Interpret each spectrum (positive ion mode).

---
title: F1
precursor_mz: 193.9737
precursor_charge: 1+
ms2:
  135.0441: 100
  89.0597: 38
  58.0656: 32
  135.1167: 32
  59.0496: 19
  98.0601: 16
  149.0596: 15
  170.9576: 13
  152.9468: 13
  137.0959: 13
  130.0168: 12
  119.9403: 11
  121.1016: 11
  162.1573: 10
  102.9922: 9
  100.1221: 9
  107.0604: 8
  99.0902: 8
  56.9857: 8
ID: Formula: undetermined. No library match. Observed at 5.6 min.

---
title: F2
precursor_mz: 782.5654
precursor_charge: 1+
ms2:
  146.9818: 100  # C2H5NaO4P+
  184.0735: 85
  86.0966: 63  # C5H12N+
  95.0856: 14  # C7H11+
  81.0701: 10  # C6H9+
  67.0547: 10  # C5H7+
  109.1014: 7  # C8H13+
  71.0732: 6
  71.0859: 6  # C5H11+
  599.5039: 6  # C39H67O4+
  57.0704: 6  # C4H9+
  97.1013: 5  # C7H13+
  147.9850: 5
  683.5710: 5  # C39H81NaO5P+ (C3HNO3 lost)
  165.8833: 5
  526.5909: 5
  310.3549: 5
  278.1556: 5
  185.0767: 4
  379.6922: 4
  175.8599: 4
  408.0904: 4
  251.1321: 4
  394.7242: 4
  191.1672: 4
  55.0548: 4
ID: C42H82NNaO8P+; most likely C42H82NO8P as [M+Na]+. No structure assigned. Class: Glycerophospholipids. Observed at 5.6 min.

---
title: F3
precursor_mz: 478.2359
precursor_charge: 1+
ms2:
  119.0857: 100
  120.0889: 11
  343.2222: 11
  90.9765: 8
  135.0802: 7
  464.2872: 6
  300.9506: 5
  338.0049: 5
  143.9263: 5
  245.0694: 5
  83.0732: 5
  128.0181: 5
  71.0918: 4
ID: Small ions: 135.0802 C9H11O+, 119.0857 C9H11+. Formula: undetermined. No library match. Observed at 5.5 min.

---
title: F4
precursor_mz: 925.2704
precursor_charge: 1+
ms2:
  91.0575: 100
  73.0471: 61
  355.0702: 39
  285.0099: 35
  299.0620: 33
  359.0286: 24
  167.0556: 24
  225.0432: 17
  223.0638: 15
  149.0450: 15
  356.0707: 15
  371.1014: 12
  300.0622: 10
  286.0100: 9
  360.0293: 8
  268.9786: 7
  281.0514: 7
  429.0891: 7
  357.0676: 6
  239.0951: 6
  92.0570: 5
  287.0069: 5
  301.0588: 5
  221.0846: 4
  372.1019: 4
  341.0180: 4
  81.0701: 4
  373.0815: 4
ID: Reads as siloxane background ion. Observed at 7.5 min.

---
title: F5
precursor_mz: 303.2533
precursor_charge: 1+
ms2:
  71.0859: 100  # C5H11+
  90.9767: 85
  57.0704: 84  # C4H9+
  95.0856: 77  # C7H11+
  285.2421: 75  # C17H33O3+ (H2O lost)
  85.1013: 62  # C6H13+
  109.1011: 46  # C8H13+
  81.0701: 44  # C6H9+
  97.1013: 27  # C7H13+
  69.0702: 26  # C5H9+
  123.1168: 25  # C9H15+
  111.1169: 25  # C8H15+
  211.2054: 22  # C14H27O+ (C3H8O3 lost)
  83.0857: 22  # C6H11+
  67.0546: 19  # C5H7+
  286.2459: 15
  229.2165: 10  # C14H29O2+ (C3H6O2 lost)
  57.0339: 9  # C3H5O+
  80.0496: 9
  75.0443: 9  # C3H7O2+
  258.2942: 8
  221.0663: 8
  97.0648: 8  # C6H9O+
  254.7534: 8
  279.9079: 8
  107.0857: 8  # C8H11+
  242.9736: 7
  85.9990: 7
ID: A weak lead: MG 14:0, C17H34O4, [M+H]+. Observed at 5.8 min.

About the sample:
Source: Homo sapiens
Acquired on: Q Exactive
Material: human milk
Tags: Human milk, Breastmilk
